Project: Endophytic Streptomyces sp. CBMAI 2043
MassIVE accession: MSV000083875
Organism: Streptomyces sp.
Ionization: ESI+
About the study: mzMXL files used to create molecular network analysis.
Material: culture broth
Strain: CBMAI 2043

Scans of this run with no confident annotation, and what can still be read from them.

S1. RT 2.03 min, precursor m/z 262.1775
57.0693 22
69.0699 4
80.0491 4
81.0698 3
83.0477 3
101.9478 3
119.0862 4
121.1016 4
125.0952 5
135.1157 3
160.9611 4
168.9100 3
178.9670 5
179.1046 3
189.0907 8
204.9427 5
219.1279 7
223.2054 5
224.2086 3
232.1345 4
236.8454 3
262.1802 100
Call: Assigned ions: 189.0907 C12H13O2+, 80.0491 C5H6N+, 57.0693 C4H9+. Ion formula probably C16H24NO2+.

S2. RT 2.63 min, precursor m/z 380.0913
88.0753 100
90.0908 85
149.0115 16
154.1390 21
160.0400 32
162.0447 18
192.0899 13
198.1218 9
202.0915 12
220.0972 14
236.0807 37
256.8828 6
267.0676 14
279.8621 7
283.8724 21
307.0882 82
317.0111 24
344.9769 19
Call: Small ions: 90.0908 C4H12NO+, 88.0753 C4H10NO+.

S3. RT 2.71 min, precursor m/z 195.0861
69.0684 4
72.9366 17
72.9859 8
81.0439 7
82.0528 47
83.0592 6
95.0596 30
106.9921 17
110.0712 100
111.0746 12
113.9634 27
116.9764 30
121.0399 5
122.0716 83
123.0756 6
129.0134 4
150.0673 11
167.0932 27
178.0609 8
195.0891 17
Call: Ion formula probably C8H11N4O2+. This spectrum alone may not be enough to confirm it.
Candidates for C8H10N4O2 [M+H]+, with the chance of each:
Cyclo(-Gly-His), O=C1CNC(=O)C(Cc2cnc[nH]2)N1 0.45
none of these 0.55

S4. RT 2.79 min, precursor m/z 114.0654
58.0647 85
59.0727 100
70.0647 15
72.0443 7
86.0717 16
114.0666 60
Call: Main product ions: 86.0717 C3H8N3+, 58.0647 C3H8N+. Ion formula C4H8N3O+; adduct and structure open.

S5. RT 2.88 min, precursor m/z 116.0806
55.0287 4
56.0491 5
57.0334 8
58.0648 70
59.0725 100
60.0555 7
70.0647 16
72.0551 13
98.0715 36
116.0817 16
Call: Ion formula probably C4H10N3O+.

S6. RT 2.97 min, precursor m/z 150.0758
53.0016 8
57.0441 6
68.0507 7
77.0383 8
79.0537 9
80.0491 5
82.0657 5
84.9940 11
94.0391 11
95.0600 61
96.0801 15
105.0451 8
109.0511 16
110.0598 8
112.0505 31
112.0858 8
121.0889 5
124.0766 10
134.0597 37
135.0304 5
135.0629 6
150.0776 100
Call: Main product ions: 109.0511 C4H5N4+, 95.0600 C5H7N2+, 94.0391 C4H4N3+, 57.0441 C2H5N2+. Likely formula C6H7N5 ([M+H]+, ion C6H8N5+).

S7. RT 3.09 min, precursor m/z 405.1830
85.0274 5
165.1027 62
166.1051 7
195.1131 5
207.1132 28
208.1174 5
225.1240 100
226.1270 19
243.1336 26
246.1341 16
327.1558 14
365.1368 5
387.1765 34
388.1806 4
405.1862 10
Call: Fragments: 225.1240 C11H17N2O3+, 165.1027 C9H13N2O+. Likely formula C17H28N2O9 ([M+H]+, ion C17H29N2O9+).

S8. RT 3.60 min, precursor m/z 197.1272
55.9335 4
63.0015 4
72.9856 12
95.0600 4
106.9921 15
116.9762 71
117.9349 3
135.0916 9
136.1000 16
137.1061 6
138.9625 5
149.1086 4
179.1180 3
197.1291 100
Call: Peaks explained: 149.1086 C9H13N2+, 135.0916 C8H11N2+, 95.0600 C5H7N2+. Ion formula probably C10H17N2O2+.

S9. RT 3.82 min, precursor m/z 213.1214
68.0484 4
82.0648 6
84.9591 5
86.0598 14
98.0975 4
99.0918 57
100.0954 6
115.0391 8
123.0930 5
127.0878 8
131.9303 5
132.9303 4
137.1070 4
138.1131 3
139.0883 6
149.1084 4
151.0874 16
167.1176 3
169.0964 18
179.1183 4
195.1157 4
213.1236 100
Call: Likely formula C10H16N2O3 ([M+H]+, ion C10H17N2O3+).

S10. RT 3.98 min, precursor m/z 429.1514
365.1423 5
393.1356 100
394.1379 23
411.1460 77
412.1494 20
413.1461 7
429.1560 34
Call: Neutral losses: H2O to 411.1460, 2 H2O to 393.1356.

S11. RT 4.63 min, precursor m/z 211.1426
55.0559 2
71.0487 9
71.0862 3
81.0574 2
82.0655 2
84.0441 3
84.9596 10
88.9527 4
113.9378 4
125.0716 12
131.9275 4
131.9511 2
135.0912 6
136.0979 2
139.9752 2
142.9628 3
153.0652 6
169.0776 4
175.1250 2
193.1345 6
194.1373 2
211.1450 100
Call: Assigned ions: 125.0716 C6H9N2O+, 71.0487 C4H7O+. Ion formula C11H19N2O2+; adduct and structure open.

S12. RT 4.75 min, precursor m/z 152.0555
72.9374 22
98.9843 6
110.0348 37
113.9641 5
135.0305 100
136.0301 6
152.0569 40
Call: Ion formula C5H6N5O+; adduct and structure open. Likely class: Imidazopyrimidines. This scan alone may not settle the call.

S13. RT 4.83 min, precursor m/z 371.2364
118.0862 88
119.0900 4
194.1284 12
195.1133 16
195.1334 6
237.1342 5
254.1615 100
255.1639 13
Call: Small ions: 118.0862 C5H12NO2+.

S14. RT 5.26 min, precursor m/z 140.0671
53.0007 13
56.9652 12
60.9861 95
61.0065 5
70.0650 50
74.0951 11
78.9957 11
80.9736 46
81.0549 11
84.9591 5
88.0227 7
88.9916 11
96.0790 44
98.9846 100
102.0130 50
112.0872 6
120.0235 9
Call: Ion formula probably C5H11NNaO2+. This spectrum alone may not be enough to confirm it. Much of the strong signal is not assigned to this ion.

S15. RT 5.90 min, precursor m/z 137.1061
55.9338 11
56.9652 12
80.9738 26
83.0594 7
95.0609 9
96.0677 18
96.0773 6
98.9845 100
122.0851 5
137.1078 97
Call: Ion formula probably C8H13N2+. Much of the strong signal is not assigned to this ion.

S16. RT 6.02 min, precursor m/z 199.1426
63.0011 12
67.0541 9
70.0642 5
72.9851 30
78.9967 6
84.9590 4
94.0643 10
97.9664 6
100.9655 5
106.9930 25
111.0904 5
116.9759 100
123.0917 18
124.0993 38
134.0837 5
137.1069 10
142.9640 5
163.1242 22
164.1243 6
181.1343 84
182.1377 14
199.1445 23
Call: Fragment formulas: 181.1343 C10H17N2O+, 137.1069 C8H13N2+, 123.0917 C7H11N2+, 67.0541 C5H7+. Likely formula C10H18N2O2 ([M+H]+, ion C10H19N2O2+).

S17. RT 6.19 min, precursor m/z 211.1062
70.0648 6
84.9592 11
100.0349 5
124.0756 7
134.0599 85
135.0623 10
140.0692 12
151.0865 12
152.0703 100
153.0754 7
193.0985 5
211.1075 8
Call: Main product ions: 152.0703 C8H10NO2+, 151.0865 C8H11N2O+, 134.0599 C8H8NO+, 124.0756 C7H10NO+. Tentatively CC(=O)NCc1c(CO)cnc(C)c1O (C10H14N2O3, [M+H]+). Likely class: Pyridines and derivatives.
Candidates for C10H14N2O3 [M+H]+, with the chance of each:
CC(=O)NCc1c(CO)cnc(C)c1O 0.62
CC(=O)NCc1c(C)cc(C)n(O)c1=O 0.04
CC(=O)OCc1cnc(C)c(O)c1CN 0.04
none of these 0.30

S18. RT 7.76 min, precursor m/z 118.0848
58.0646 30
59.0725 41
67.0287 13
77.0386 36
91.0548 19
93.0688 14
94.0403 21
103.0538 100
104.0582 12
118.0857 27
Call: Ion formula C5H12NO2+; adduct and structure open. Much of the strong signal is not assigned to this ion.

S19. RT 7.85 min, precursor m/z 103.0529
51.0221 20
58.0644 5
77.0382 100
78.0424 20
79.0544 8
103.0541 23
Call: Candidate ion formulas, none certain: C8H7+ (41% of fragment height). If C8H7+: main product ions: 77.0382 C6H5+, 51.0221 C4H3+.

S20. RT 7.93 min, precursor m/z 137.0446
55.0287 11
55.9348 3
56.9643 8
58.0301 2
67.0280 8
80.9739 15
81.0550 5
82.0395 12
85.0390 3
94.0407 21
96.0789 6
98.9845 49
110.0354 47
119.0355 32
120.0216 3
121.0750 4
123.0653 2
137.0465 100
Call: Main product ions: 119.0355 C5H3N4+, 110.0354 C4H4N3O+, 94.0407 C4H4N3+, 82.0395 C3H4N3+. Likely formula C5H4N4O ([M+H]+, ion C5H5N4O+).
Candidates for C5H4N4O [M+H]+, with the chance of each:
Allopurinol, Oc1ncnc2n[nH]cc12 0.12
Hypoxanthine, Oc1ncnc2nc[nH]c12 0.12
3H-pyrazolo[4,3-d]pyrimidin-7-ol, Oc1ncnc2c1N=NC2 0.04
none of these 0.72

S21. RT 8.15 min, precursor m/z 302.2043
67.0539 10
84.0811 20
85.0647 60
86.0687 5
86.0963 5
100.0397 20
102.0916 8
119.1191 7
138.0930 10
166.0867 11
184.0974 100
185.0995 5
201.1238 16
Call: Fragments: 184.0974 C9H14NO3+, 85.0647 C5H9O+. Ion formula probably C14H28N3O4+.
Candidates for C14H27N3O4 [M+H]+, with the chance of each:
NCCCCCN(O)C(=O)CCC(=O)NCCCCC=O (in silico) 0.12
none of these 0.88

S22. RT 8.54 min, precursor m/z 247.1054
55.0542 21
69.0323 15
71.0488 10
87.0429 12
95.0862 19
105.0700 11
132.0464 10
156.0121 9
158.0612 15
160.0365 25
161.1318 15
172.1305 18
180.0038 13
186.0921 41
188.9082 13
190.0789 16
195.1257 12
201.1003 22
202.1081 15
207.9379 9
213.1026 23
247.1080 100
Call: Peaks explained: 186.0921 C12H12NO+, 158.0612 C10H8NO+, 95.0862 C7H11+, 55.0542 C4H7+. Likely formula C13H14N2O3 ([M+H]+, ion C13H15N2O3+).
